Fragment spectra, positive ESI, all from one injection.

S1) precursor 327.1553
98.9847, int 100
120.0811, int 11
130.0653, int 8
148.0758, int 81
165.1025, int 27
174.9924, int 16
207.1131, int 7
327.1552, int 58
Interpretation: Mass differences fit C6H10O5 to 165.1025. Low-mass fragments fit 165.1025 C9H13N2O+, 130.0653 C9H8N+, 120.0811 C8H10N+. Collision energy 27.5.

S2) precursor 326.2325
55.0550, int 3
61.0293, int 4
67.0551, int 9 C5H7+
69.0705, int 4
70.0659, int 24 C4H8N+
71.0499, int 86 C4H7O+
79.0550, int 11 C6H7+
81.0706, int 12 C6H9+
95.0861, int 17 C7H11+
98.9847, int 63
105.0701, int 5 C8H9+
107.0861, int 15 C8H11+
109.1016, int 10 C8H13+
113.0965, int 100 C7H13O+
114.0552, int 5 C5H8NO2+
116.0710, int 28 C5H10NO2+
119.0860, int 5 C9H11+
133.1018, int 4 C10H13+ loss of C8H19NO4
149.1326, int 9 C11H17+ loss of C7H15NO4
151.1481, int 5 C11H19+ loss of C7H13NO4
161.1326, int 12 C12H17+ loss of C6H15NO4
163.1482, int 4 C12H19+ loss of C6H13NO4
174.9922, int 8
179.1433, int 4 C12H19O+ loss of C6H13NO3
196.1333, int 40 C11H18NO2+ loss of C7H14O2
294.2061, int 10
308.2218, int 21 C18H30NO3+ loss of H2O
326.2355, int 5 precursor
Interpretation: C18H32NO4+; most likely C18H31NO4 as [M+H]+. No structure assigned. (p = 0.84). Collision energy 27.5.

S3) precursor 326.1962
84.0450, int 5 C4H6NO+
85.0290, int 8 C4H5O2+
93.0705, int 6 C7H9+
98.9846, int 5
107.0859, int 3
108.0812, int 20 C7H10N+
119.0858, int 5 C9H11+
122.0967, int 11 C8H12N+
135.1167, int 5 C10H15+ loss of C7H13NO5
150.1279, int 23 C10H16N+ loss of C7H12O5
151.1357, int 7
152.1435, int 7 C10H18N+ loss of C7H10O5
282.1700, int 100 C15H24NO4+ loss of C2H4O
326.1961, int 80 precursor
Interpretation: Best ion formula, uncertain: C17H28NO5+. The call may need more than this one scan. (p = 0.66). Collision energy 27.5.

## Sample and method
Species named by the depositors: Melia azedarach
Mass spectrometer: Q Exactive
Data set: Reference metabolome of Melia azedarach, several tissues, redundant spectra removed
